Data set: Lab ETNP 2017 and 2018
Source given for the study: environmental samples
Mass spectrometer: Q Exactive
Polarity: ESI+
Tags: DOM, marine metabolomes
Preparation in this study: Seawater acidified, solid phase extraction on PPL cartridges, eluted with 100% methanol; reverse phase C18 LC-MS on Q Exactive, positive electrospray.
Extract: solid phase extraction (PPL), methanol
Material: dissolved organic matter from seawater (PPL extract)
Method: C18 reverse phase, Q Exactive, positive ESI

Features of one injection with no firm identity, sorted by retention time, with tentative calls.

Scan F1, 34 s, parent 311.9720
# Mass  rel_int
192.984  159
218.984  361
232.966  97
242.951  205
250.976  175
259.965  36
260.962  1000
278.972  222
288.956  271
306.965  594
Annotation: Reads as inorganic or metal-containing ion. Confidence 0.80.

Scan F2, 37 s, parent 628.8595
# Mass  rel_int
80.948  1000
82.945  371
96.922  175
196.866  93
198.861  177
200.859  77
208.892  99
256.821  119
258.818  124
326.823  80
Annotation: Reads as inorganic or metal-containing ion. Confidence 0.80.

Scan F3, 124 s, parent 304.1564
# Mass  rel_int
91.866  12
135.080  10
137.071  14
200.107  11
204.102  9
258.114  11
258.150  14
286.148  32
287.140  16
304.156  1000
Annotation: Mass differences fit CH2O2 to 258.150.

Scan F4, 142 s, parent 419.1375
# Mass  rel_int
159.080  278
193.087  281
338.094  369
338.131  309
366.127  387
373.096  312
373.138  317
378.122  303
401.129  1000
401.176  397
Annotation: Mass differences fit C2H6O to 373.096.

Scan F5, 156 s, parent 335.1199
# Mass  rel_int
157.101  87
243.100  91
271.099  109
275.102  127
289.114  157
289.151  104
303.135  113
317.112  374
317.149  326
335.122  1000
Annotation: Reads as calcium adduct ion (CaC16H24N2OCl+). Confidence 0.52.

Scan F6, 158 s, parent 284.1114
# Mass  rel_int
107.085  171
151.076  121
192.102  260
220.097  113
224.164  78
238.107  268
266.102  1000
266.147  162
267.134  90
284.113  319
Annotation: Tentative composition C13H18NO6+. Confidence 0.80.
Assigned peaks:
- 107.085 C8H11+
- 151.076 C9H11O2+
- 192.102 C11H14NO2+
- 220.097 C12H14NO3+
- 238.107 C12H16NO4+
- 266.102 C13H16NO5+
- 284.113 C13H18NO6+ (precursor)

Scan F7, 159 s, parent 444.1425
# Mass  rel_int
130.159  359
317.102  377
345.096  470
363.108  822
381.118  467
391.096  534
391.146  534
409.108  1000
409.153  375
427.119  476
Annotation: Reads as metal adduct ion. Confidence 0.67.

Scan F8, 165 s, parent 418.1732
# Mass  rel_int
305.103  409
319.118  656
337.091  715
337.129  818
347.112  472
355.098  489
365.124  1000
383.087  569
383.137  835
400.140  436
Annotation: Mass differences fit H2O + NH3 to 383.137.

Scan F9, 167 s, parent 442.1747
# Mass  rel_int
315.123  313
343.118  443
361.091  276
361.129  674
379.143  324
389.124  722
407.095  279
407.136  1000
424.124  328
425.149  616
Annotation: Mass differences fit NH3 to 425.149.

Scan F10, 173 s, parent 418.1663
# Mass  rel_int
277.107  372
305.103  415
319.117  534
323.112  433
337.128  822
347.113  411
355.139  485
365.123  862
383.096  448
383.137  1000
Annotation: No confident match or formula.

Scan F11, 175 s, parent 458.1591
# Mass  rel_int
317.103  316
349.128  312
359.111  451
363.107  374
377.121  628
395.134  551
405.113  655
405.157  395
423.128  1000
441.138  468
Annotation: Reads as metal adduct ion. Confidence 0.59.

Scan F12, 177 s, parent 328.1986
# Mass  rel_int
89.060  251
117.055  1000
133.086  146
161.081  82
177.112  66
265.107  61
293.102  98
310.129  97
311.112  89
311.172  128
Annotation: Mass differences fit NH3 to 311.172. Small ions: 133.086 C6H13O3+, 117.055 C5H9O3+, 89.060 C4H9O2+. Commonly read as 89.060 (polyethylene glycol unit), though other structures fit.

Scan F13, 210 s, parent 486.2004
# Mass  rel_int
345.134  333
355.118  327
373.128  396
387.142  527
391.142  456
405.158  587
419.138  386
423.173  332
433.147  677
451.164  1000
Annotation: Mass differences fit H2O + NH3 to 451.164.

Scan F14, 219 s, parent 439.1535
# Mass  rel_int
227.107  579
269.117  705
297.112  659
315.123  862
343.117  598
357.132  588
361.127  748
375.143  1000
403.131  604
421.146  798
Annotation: Reads as metal adduct ion. Confidence 0.56.

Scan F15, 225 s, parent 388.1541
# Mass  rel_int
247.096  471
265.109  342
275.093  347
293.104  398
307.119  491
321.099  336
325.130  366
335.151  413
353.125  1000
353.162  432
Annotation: No annotation.

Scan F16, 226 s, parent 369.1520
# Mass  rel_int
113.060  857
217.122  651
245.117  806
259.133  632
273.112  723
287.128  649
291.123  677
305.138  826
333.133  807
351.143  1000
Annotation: Ion C18H25O8+, likely [M+H]+ of C18H24O8; structure open. Confidence 0.88.
Assigned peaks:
- 113.060 C6H9O2+
- 217.122 C14H17O2+
- 245.117 C15H17O3+
- 259.133 C16H19O3+
- 273.112 C16H17O4+
- 287.128 C17H19O4+
- 291.123 C16H19O5+
- 305.138 C17H21O5+
- 333.133 C18H21O6+
- 351.143 C18H23O7+

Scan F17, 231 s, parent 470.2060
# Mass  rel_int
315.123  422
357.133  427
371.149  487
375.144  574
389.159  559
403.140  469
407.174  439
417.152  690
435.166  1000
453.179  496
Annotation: Mass differences fit NH3 to 453.179.

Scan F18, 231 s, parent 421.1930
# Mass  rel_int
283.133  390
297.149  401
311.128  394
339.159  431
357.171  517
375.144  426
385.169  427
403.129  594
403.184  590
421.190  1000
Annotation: Reads as calcium adduct ion (CaC18H36NO5Cl+). Confidence 0.56.

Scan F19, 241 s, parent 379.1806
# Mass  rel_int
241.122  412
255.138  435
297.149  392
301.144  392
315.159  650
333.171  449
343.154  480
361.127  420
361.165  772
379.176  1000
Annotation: Reads as calcium adduct ion (CaC16H34NO4Cl+). Confidence 0.55.

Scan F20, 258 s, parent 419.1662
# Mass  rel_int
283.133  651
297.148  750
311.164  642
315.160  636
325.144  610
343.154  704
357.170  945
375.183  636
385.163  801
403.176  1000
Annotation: Reads as calcium adduct ion (CaC16H31N2O8+). Confidence 0.70.

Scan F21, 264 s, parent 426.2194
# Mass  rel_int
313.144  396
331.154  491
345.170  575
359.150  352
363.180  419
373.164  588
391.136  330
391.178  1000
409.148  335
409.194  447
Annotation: Mass differences fit NH3 to 409.194.

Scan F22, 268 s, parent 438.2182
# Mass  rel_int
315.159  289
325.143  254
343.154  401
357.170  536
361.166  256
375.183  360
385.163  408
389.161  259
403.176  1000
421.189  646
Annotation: Unknown.

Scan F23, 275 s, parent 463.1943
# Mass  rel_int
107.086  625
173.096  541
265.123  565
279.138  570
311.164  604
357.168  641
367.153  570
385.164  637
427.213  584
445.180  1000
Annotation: Ion formula C24H31O9+; adduct and structure open. A better scan would help confirm this. Confidence 0.96.
Assigned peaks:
- 107.086 C8H11+
- 173.096 C12H13O+
- 265.123 C18H17O2+
- 279.138 C19H19O2+
- 311.164 C20H23O3+
- 367.153 C22H23O5+
- 385.164 C22H25O6+

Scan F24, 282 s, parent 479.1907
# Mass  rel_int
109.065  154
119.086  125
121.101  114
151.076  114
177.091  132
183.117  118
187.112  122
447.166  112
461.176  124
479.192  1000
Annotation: Tentative composition C24H31O10+. Confidence 0.86.
Assigned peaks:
- 109.065 C7H9O+
- 119.086 C9H11+
- 121.101 C9H13+
- 151.076 C9H11O2+
- 177.091 C11H13O2+
- 183.117 C14H15+
- 187.112 C13H15O+
- 447.166 C23H27O9+
- 479.192 C24H31O10+ (precursor)

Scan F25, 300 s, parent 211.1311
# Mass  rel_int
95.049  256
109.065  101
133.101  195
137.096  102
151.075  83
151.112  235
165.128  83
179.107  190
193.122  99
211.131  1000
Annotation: Tentative composition C10H20NaO3+. Confidence 0.75.
Assigned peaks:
- 95.049 C6H7O+
- 109.065 C7H9O+
- 133.101 C10H13+
- 137.096 C9H13O+
- 151.112 C10H15O+
- 211.131 C10H20NaO3+ (precursor)

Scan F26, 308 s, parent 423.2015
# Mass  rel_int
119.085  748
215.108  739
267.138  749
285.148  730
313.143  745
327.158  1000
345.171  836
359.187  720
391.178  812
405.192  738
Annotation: Tentative composition C22H31O8+. Confidence 0.85.
Assigned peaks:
- 119.085 C9H11+
- 215.108 C14H15O2+
- 285.148 C18H21O3+
- 313.143 C19H21O4+
- 327.158 C20H23O4+
- 345.171 C20H25O5+
- 359.187 C21H27O5+
- 405.192 C22H29O7+

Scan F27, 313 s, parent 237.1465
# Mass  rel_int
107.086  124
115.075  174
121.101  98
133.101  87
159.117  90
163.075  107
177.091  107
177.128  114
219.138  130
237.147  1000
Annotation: Ion C12H22NaO3+, likely [M+Na]+ of C12H22O3; structure open. Another ion of the same compound would help confirm this. Confidence 0.84.
Assigned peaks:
- 107.086 C8H11+
- 115.075 C6H11O2+
- 121.101 C9H13+
- 133.101 C10H13+
- 159.117 C12H15+
- 177.128 C12H17O+
- 237.147 C12H22NaO3+ (precursor)

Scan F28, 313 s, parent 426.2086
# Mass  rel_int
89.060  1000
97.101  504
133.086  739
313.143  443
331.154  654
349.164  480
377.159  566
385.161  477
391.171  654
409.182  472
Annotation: Mass differences fit NH3 to 409.182, H2O + NH3 to 391.171. Small ions: 133.086 C6H13O3+, 97.101 C7H13+, 89.060 C4H9O2+. Commonly read as 133.086 (polyethylene glycol unit), 89.060 (polyethylene glycol unit), though other structures fit.

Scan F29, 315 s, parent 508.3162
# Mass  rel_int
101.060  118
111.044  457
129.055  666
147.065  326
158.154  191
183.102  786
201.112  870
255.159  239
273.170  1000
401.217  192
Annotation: Small ions: 158.154 C9H20NO+, 147.065 C6H11O4+, 129.055 C6H9O3+, 111.044 C6H7O2+, 101.060 C5H9O2+.

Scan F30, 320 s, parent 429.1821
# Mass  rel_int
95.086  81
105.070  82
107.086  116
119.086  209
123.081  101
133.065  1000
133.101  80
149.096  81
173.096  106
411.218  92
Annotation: Formula candidates: C24H30O5P+, score 0.22. Small ions: 149.096 C10H13O+, 133.101 C10H13+, 123.081 C8H11O+, 119.086 C9H11+, 107.086 C8H11+, 105.070 C8H9+, 95.086 C7H11+.
